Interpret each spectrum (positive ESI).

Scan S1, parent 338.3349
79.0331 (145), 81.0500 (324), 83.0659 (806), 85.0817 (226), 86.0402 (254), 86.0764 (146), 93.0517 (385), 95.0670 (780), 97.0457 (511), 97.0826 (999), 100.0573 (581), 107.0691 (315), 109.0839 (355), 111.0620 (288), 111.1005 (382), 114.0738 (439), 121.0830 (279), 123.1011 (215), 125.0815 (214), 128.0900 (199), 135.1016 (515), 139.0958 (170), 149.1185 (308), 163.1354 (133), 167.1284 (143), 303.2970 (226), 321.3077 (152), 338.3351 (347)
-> Mass differences fit NH3 to 321.3077, H2O + NH3 to 303.2970. Fragments with one fitting formula: 135.1016 C6H15O3+, 125.0815 C5H9N4+. Retention 6.5 min.

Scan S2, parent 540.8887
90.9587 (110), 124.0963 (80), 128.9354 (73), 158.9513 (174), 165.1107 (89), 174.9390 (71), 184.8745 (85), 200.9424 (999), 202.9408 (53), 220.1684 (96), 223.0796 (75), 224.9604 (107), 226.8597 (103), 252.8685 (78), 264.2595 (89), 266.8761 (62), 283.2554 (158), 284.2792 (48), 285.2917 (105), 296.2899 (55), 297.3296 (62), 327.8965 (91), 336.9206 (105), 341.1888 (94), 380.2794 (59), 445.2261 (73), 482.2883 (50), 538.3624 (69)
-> Reads as inorganic or metal-containing ion. This scan alone may not settle the call. (p = 0.76). Retention 6.5 min.

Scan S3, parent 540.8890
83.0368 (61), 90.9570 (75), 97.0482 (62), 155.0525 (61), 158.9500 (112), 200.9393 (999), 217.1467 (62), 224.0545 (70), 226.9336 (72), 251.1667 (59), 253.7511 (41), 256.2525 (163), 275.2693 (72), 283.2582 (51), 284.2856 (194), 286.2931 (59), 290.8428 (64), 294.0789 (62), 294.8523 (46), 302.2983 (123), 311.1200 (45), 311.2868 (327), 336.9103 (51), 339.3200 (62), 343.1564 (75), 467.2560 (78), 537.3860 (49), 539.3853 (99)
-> Reads as inorganic or metal-containing ion. This scan alone may not settle the call. (p = 0.70). Retention 6.7 min.

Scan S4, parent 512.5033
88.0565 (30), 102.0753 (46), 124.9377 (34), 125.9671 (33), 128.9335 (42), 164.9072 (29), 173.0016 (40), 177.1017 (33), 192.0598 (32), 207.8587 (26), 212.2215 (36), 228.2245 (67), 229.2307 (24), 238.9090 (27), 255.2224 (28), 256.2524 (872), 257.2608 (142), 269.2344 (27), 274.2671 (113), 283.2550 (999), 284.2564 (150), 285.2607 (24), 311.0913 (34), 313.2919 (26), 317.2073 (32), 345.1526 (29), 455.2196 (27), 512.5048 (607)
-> The ion is C32H66NO3+. This scan alone may not settle the call. Some main peaks are unassigned, so the spectrum may be mixed. Retention 6.7 min.

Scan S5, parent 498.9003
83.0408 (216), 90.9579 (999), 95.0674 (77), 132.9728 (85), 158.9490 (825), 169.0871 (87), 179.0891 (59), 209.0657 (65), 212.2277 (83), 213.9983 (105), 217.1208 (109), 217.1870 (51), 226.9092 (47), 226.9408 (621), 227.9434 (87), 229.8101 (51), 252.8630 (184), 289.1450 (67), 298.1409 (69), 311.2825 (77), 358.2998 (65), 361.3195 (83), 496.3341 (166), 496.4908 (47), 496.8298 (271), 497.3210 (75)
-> Reads as inorganic or metal-containing ion. (p = 0.80). Retention 6.7 min.

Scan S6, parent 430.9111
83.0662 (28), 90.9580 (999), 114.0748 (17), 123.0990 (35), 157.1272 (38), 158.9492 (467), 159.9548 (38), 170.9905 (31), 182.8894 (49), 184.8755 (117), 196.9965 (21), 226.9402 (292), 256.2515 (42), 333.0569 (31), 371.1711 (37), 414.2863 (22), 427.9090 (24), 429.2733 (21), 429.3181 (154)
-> Reads as inorganic or metal-containing ion. (p = 0.80). Retention 6.8 min.

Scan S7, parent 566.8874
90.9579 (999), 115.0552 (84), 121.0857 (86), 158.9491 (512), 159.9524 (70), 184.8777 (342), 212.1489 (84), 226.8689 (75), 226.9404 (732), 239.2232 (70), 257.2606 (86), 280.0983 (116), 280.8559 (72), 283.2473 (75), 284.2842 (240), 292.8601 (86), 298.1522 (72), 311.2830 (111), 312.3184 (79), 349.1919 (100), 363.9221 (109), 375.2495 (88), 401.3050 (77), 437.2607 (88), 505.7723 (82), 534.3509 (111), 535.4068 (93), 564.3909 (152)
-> Reads as inorganic or metal-containing ion. This scan alone may not settle the call. (p = 0.74). Retention 6.8 min.

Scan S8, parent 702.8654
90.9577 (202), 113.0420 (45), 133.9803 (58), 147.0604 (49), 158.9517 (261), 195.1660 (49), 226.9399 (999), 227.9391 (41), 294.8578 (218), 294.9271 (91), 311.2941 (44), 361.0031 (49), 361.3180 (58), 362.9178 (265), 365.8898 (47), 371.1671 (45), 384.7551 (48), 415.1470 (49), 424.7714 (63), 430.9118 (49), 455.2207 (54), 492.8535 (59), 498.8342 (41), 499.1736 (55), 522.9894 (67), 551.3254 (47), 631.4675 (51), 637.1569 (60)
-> Probably not a sample metabolite as such: salt cluster ion, C10O10F15Na6+. This scan alone may not settle the call. (p = 0.64). Retention 6.8 min.

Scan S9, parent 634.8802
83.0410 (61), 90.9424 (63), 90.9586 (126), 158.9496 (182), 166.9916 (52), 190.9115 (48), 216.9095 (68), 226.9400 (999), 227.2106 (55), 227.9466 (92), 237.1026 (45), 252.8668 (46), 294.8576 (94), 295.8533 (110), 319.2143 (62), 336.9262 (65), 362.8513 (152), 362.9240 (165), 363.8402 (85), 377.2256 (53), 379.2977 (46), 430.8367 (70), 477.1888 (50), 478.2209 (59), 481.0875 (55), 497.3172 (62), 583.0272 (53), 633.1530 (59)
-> Reads as inorganic or metal-containing ion. (p = 0.65). Retention 6.8 min.

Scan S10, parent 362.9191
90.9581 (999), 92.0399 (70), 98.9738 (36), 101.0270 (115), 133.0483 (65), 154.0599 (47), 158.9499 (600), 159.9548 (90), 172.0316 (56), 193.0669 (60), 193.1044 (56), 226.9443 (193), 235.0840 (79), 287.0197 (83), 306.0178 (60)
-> Reads as inorganic or metal-containing ion. This scan alone may not settle the call. (p = 0.69). Retention 6.9 min.

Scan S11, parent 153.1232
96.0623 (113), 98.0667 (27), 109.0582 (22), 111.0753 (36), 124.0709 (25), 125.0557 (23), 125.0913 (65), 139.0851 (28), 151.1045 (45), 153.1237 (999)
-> Mass differences fit C2H4 to 125.0913, C3H6 to 111.0753. Retention 6.9 min.

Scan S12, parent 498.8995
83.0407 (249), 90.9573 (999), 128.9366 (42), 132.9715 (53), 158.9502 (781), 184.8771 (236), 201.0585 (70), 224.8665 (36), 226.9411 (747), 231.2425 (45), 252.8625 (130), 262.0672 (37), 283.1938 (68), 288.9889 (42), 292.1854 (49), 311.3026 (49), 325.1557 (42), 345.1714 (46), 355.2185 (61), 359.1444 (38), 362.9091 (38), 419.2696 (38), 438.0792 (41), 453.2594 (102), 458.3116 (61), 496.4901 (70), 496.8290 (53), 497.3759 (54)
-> Reads as inorganic or metal-containing ion. (p = 0.80). Retention 6.9 min.

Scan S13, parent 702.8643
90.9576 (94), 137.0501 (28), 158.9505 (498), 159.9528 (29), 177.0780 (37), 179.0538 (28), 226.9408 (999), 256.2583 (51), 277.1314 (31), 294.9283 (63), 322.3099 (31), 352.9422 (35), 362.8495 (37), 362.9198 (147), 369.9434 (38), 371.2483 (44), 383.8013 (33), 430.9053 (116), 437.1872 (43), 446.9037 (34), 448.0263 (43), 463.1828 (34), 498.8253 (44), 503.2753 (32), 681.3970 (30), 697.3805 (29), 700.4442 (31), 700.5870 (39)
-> Probably not a sample metabolite as such: salt cluster ion, C10O10F15Na6+. This scan alone may not settle the call. (p = 0.85). Retention 7.0 min.

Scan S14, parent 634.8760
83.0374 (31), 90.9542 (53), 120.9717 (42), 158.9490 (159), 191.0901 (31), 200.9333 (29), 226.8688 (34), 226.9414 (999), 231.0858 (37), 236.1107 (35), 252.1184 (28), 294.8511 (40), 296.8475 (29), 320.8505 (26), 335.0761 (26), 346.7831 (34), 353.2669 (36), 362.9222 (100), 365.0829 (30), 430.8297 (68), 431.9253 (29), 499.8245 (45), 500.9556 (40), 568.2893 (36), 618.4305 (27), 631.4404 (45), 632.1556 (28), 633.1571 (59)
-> Reads as inorganic or metal-containing ion. This scan alone may not settle the call. (p = 0.78). Retention 7.0 min.

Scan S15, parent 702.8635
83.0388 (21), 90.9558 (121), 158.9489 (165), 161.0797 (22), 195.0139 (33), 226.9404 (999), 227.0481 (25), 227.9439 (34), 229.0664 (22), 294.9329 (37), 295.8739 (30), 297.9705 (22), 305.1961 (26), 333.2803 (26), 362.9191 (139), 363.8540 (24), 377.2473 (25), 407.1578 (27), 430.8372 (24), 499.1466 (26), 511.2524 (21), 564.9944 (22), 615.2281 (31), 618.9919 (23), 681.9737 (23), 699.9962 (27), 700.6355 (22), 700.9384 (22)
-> Probably not a sample metabolite as such: salt cluster ion, C10O10F15Na6+. This scan alone may not settle the call. (p = 0.85). Retention 7.0 min.

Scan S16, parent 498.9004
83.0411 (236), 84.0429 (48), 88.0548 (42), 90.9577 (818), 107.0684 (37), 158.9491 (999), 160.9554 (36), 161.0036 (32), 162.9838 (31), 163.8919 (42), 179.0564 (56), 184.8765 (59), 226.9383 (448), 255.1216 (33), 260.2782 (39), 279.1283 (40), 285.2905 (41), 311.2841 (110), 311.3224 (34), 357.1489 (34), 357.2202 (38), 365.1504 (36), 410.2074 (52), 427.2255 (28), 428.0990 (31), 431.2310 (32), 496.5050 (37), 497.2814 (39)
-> Reads as inorganic or metal-containing ion. (p = 0.80). Retention 7.0 min.

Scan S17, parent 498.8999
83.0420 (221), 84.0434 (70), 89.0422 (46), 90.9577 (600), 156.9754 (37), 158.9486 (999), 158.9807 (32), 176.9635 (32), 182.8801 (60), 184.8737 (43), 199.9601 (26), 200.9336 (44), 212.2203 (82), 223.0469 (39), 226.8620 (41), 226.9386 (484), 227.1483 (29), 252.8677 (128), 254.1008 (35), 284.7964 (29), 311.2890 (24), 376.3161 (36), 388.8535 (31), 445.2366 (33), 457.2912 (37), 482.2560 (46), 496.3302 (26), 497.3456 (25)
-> Reads as inorganic or metal-containing ion. (p = 0.80). Retention 7.0 min.

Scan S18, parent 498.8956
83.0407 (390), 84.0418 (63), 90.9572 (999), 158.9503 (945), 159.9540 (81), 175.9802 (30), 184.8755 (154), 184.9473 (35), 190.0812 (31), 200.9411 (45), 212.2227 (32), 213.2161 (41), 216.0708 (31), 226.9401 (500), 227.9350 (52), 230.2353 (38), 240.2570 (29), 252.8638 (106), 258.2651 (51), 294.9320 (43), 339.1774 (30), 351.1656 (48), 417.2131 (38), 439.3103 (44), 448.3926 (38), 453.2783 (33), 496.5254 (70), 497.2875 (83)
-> Reads as inorganic or metal-containing ion. (p = 0.80). Retention 7.0 min.

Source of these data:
Mass spectrometer: maXis
Run details: time: 72 h anaerobic incubation; medium: reinforced clostridial medium with bile salts; extract: methanol; run type: medium control; method: polar C18 reverse phase, positive ESI, maXis Q-ToF; strain: Lactobacillus vaginalis EX336960VC12
Study: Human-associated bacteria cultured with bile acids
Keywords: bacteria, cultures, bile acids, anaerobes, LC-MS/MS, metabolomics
